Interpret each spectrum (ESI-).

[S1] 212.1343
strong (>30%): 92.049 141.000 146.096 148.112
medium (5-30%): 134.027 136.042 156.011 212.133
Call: Not annotated. The spectrum may be mixed. Retention 5.7 min. CE 30.

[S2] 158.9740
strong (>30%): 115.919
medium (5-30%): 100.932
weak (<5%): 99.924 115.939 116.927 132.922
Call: Reads as inorganic or metal-containing ion. Estimated probability 0.80. Retention 5.7 min. CE 30.

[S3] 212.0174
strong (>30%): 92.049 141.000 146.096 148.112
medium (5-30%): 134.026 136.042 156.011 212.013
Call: No annotation. The spectrum may be mixed. Retention 5.7 min. CE 30.

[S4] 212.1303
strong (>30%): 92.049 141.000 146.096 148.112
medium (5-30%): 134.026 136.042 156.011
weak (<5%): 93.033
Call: No confident match or formula. The spectrum may be mixed. Retention 5.7 min. CE 30.

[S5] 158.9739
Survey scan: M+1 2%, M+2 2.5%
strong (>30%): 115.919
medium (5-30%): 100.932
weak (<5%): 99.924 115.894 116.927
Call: Reads as inorganic or metal-containing ion. Estimated probability 0.80. Retention 5.7 min. CE 30.

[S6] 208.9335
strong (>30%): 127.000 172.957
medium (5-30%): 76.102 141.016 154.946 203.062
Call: Probably not a sample metabolite as such: magnesium adduct ion, MgC3H2O7Cl-. Estimated probability 0.50. Retention 5.7 min. CE 30.

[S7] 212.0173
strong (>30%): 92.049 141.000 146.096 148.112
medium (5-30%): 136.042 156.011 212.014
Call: Unknown. The spectrum may be mixed. Retention 5.7 min. CE 30.

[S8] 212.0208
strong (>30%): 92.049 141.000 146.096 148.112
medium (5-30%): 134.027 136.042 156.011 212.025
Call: Unknown. The spectrum may be mixed. Retention 5.7 min. CE 30.

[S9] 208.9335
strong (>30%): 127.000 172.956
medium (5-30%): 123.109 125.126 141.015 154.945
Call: Reads as inorganic or metal-containing ion. This scan alone may not settle the call. Estimated probability 0.78. Retention 5.7 min. CE 30.

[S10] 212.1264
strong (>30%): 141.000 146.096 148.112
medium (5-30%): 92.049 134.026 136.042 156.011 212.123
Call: No annotation. Retention 5.7 min. CE 30.

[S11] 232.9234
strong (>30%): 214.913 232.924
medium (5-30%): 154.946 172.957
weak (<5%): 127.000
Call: Reads as inorganic or metal-containing ion. Estimated probability 0.80. Retention 5.7 min. CE 30.

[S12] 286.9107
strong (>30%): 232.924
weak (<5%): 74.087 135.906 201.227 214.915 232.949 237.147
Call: Ranked ion formulas (unconfirmed): C10H5BrClO3-, score 0.61. If right, neutral C10H6BrClO3, [M-H]-. Retention 5.7 min. CE 30.

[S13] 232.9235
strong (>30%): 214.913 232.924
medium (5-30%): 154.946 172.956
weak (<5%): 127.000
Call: Reads as inorganic or metal-containing ion. Estimated probability 0.80. Retention 5.6 min. CE 30.

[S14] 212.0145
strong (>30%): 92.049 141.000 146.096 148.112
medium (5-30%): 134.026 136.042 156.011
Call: Unassigned. The spectrum may be mixed. Retention 5.7 min. CE 30.

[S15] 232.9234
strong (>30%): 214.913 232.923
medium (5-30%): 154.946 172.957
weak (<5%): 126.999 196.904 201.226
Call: Reads as inorganic or metal-containing ion. Estimated probability 0.80. Retention 5.7 min. CE 30.

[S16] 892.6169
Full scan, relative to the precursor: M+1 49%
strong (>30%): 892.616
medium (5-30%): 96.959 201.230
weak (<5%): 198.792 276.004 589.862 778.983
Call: Best ion formula, uncertain: C47H90NO12S-. Retention 5.6 min. CE 30.

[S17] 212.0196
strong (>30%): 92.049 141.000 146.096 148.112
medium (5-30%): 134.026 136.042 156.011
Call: No confident match or formula. The spectrum may be mixed. Retention 5.8 min. CE 30.

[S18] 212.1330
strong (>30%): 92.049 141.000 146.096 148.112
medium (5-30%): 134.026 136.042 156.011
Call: No confident match or formula. The spectrum may be mixed. Retention 5.7 min. CE 30.

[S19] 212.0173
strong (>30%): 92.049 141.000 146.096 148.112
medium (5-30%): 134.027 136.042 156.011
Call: Unassigned. The spectrum may be mixed. Retention 5.7 min. CE 30.

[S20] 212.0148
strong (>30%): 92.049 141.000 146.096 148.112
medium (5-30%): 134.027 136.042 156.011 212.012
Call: Unassigned. The spectrum may be mixed. Retention 5.7 min. CE 30.

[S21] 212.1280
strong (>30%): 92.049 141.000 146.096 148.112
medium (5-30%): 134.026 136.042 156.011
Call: Neutral losses: CH2O2 + H2O to 148.112. The spectrum may be mixed. Retention 5.6 min. CE 30.

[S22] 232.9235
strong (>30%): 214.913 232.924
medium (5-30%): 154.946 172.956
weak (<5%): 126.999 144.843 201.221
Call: Reads as inorganic or metal-containing ion. Estimated probability 0.80. Retention 5.7 min. CE 30.

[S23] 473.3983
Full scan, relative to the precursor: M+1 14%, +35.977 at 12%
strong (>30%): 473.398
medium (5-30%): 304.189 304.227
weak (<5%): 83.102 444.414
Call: Best ion formula, uncertain: C31H53O3-. This ion alone may not settle the call. Retention 5.6 min. CE 30.

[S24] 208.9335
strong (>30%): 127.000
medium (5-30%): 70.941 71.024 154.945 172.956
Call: Reads as inorganic or metal-containing ion. This scan alone may not settle the call. Estimated probability 0.78. Retention 5.7 min. CE 30.

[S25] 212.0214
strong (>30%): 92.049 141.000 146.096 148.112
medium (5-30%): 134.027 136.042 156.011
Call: Unassigned. The spectrum may be mixed. Retention 5.7 min. CE 30.

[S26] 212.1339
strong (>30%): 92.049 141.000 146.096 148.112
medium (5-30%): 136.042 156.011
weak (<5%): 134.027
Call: Unknown. The spectrum may be mixed. Retention 5.6 min. CE 30.

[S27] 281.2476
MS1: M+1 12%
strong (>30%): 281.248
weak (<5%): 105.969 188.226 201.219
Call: Best ion formula, uncertain: C18H33O2-. Retention 5.7 min. CE 30.

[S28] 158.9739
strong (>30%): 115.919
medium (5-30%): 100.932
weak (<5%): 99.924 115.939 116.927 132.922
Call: Reads as inorganic or metal-containing ion. Estimated probability 0.80. Retention 5.7 min. CE 30.

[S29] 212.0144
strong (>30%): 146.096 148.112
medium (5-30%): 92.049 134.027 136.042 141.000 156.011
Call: No annotation. The spectrum may be mixed. Retention 5.7 min. CE 30.

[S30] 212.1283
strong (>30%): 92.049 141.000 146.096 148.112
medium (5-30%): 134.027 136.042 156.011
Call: Neutral losses: CH2O2 + H2O to 148.112. The spectrum may be mixed. Retention 5.7 min. CE 30.

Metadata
Organism or sample type: Homo sapiens
MS platform: Thermo Q Exactive Plus Orbitrap
Study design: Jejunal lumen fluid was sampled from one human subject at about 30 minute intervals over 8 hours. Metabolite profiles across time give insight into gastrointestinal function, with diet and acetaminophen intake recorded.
Method: CSH, negative mode
Material: jejunum lumen supernatant
Time: time point 14
Run details: factor: Time point 14
Dataset: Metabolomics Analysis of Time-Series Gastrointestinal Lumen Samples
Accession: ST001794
